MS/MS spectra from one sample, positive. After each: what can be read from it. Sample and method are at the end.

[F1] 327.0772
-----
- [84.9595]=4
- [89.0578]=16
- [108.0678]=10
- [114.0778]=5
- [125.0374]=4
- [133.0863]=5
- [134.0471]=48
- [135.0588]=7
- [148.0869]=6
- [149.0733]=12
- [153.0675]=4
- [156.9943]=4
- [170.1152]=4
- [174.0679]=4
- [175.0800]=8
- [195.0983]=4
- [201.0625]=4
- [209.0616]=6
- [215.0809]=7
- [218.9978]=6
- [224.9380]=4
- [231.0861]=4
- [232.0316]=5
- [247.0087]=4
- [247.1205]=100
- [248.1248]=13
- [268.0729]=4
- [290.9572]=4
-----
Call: Losses from the precursor: SO3 to 247.1205. Fragments with one fitting formula: 148.0869 C8H10N3+. Candidate ion formulas, none certain: C12H15N4O5S+, score 0.25. Retention 159 s.

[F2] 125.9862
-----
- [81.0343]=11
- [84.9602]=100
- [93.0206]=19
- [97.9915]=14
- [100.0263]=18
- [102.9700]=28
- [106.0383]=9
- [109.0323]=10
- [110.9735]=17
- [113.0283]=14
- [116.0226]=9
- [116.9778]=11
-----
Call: Likely inorganic or metal-containing ion. A better scan would help confirm this. Retention 291 s.

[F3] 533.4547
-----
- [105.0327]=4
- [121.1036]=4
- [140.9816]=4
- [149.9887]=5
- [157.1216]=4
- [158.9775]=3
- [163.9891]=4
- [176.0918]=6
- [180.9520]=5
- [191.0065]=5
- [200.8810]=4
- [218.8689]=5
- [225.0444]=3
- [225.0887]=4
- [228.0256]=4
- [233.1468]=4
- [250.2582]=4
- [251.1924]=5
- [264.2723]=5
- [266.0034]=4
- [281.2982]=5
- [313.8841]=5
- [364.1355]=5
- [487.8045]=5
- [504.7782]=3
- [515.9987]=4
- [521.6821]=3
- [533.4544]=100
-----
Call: Composition C32H62NaO4+; not identified further. This ion alone may not settle the call. Retention 468 s.

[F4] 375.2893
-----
- [85.0660]=8 <C5H9O+>
- [107.0911]=11
- [122.1032]=9
- [123.0841]=9
- [133.1077]=10
- [135.1133]=15
- [139.1113]=8 <C9H15O+>
- [140.9166]=11
- [140.9828]=8
- [149.0601]=28 <C9H9O2+>
- [149.1341]=38
- [163.1470]=8
- [175.1524]=13
- [178.0780]=10
- [183.1180]=9 <C14H15+>
- [201.0320]=9
- [210.1422]=10
- [229.1735]=9
- [279.2245]=9
- [294.1492]=9
- [315.2379]=8
- [321.2598]=12 <C24H33+>
- [327.1589]=8
- [335.1042]=8
- [355.1047]=13
- [357.2816]=100 <C24H37O2+>
- [358.2858]=10
- [372.0020]=8
-----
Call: Tentative composition C24H39O3+. Retention 272 s.

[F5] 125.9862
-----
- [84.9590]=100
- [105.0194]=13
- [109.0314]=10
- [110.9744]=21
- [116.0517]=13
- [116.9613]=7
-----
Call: Likely inorganic or metal-containing ion. Retention 234 s.

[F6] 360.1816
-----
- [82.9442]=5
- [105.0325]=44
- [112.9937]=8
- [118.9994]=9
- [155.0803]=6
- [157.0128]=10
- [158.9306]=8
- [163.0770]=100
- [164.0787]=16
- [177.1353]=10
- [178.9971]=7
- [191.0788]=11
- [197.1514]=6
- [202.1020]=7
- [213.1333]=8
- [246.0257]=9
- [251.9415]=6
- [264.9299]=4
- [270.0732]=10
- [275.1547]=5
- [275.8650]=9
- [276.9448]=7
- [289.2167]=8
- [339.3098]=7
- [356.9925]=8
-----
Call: Composition C20H26NO5+; not identified further. Retention 219 s.

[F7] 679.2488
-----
- [150.0660]=6 <C7H8N3O+>
- [160.9880]=6
- [187.0607]=5
- [222.7652]=6
- [268.9723]=5
- [295.9529]=6
- [296.1678]=6
- [315.8022]=5
- [337.1047]=49
- [338.1070]=15
- [339.0014]=7
- [341.2116]=6
- [359.9753]=5
- [365.1352]=100
- [366.1459]=19
- [367.1733]=5
- [387.0772]=6
- [388.1203]=6
- [389.0981]=6
- [405.0415]=8
- [407.0457]=7
- [524.8587]=5
- [526.2758]=6
- [560.5792]=5
- [561.0286]=5
- [590.9529]=6
- [595.0299]=6
- [664.2962]=7
-----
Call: Tentative composition C35H35N8O5S+. Retention 182 s.
Chance of each structure for C35H34N8O5S [M+H]+: 15% [C-]#[N+]C(=Cc1cc2c(s1)-c1ccc(N(C)CCOC(=O)NCc3ccc(COc4nc(N)nc5nc[nH]c45)cc3)cc1C2(C)C)C(=O)OC; 7% COC(=O)C(C#N)=Cc1cc2c(s1)-c1ccc(N(C)CCOC(=O)NCc3ccc(COc4nc(N)nc5nc[nH]c45)cc3)cc1C2(C)C; 78% other

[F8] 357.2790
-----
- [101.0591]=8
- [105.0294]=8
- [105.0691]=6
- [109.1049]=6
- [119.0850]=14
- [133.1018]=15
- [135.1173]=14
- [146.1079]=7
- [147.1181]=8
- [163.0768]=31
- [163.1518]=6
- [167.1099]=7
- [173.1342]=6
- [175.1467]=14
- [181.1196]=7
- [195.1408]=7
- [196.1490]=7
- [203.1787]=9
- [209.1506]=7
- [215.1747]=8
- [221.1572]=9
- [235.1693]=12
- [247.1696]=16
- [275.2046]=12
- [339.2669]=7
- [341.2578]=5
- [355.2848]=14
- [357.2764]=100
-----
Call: Losses from the precursor: H2O to 339.2669. Fragments with one fitting formula: 147.1181 C11H15+, 135.1173 C10H15+, 133.1018 C10H13+, 119.0850 C9H11+. Retention 272 s.

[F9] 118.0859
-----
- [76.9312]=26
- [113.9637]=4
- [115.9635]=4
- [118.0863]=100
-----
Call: Composition C5H12NO2+; not identified further. A better scan would help confirm this. Retention 406 s.

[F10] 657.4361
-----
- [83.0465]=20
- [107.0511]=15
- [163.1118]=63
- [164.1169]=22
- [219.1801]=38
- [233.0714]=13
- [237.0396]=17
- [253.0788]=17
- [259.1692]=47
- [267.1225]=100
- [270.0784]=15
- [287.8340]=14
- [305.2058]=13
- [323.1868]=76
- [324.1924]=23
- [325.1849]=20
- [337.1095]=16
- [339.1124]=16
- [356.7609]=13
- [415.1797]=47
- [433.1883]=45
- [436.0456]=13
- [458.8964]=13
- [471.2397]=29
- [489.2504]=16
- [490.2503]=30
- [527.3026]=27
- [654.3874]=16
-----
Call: Unassigned. Retention 415 s.

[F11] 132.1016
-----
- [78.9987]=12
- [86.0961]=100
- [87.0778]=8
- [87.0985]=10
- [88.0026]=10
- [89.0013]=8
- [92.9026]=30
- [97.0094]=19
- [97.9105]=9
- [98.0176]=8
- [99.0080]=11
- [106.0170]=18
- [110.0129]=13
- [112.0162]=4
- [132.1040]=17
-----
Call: Composition C6H14NO2+; not identified further. A better scan would help confirm this. Some main peaks are unassigned, so the spectrum may be mixed. Retention 389 s.

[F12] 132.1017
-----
- [86.0962]=100 <C5H12N+>
- [87.0427]=8
- [93.0184]=7
- [97.9884]=5
- [101.0105]=9
- [103.0933]=6
- [105.0705]=7
- [113.9593]=4
- [115.9631]=6
- [132.1030]=15 <C6H14NO2+ precursor>
-----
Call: Ion C6H14NO2+, likely [M+H]+ of C6H13NO2; structure open. Class: Carboxylic acids and derivatives. Retention 310 s.
Chance of each structure for C6H13NO2 [M+H]+: 11% Isoleucine, CCC(C)C(N)C(=O)O; 89% other

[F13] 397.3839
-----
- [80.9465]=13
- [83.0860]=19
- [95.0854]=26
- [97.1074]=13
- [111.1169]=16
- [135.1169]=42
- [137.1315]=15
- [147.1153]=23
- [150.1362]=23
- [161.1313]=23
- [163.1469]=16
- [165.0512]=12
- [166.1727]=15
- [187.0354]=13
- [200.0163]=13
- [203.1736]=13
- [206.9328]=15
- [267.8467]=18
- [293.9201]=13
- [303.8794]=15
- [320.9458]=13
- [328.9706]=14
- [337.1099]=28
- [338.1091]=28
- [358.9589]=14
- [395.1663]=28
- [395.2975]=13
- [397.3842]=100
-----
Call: Fragments with one fitting formula: 135.1169 C10H15+, 111.1169 C8H15+, 95.0854 C7H11+, 83.0860 C6H11+. Retention 378 s.

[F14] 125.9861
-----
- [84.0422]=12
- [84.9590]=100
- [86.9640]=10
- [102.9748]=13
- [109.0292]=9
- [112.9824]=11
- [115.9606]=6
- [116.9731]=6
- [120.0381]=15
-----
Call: Probably not a sample metabolite as such: calcium adduct ion, CaC3H4NO2+. Retention 355 s.

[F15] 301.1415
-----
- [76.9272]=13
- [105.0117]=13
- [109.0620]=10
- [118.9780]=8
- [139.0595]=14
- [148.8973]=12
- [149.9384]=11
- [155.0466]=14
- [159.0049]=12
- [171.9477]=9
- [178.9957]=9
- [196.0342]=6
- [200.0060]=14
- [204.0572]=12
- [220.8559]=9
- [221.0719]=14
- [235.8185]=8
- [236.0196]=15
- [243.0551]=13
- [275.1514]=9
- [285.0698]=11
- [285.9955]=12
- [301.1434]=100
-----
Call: Composition C16H22NaO4+; not identified further. This ion alone may not settle the call. Some main peaks are unassigned, so the spectrum may be mixed. Retention 335 s.

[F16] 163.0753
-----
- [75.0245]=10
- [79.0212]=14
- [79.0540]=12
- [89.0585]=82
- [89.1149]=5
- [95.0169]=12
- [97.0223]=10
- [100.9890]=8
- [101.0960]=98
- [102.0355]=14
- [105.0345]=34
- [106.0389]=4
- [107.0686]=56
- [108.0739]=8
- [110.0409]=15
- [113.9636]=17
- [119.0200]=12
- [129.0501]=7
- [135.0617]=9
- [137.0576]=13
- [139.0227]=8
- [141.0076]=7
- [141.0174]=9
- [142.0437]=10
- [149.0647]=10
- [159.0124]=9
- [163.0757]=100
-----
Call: Tentative composition C10H11O2+. A better scan would help confirm this. Retention 177 s.

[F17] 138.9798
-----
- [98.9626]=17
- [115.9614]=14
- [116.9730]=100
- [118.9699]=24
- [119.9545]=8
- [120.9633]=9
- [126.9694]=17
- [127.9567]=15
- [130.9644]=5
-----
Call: Likely inorganic or metal-containing ion. Retention 441 s.

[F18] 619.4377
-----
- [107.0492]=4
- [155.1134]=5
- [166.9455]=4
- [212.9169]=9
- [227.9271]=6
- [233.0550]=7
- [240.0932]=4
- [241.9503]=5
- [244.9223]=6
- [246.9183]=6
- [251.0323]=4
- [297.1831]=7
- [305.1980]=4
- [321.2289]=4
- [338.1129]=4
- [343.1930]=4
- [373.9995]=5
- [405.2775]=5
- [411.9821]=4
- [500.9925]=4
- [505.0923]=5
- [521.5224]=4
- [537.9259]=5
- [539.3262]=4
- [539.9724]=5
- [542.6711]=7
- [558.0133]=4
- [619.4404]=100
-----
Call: Tentative composition C31H64NaO10+. This ion alone may not settle the call. Retention 358 s.

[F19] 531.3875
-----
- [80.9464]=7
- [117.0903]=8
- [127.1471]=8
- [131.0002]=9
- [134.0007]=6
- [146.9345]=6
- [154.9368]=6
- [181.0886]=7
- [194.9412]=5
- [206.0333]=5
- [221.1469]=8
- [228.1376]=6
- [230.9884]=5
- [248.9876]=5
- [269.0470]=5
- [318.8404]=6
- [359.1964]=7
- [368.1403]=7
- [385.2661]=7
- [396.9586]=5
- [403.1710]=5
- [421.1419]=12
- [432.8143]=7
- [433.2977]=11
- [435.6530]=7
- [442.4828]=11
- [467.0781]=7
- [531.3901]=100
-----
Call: Tentative composition C27H56NaO8+. This ion alone may not settle the call. Retention 359 s.

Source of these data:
Instrument: maXis
Study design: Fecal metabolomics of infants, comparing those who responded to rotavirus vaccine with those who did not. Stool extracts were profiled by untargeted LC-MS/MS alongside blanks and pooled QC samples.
This injection: run type: blank
Title: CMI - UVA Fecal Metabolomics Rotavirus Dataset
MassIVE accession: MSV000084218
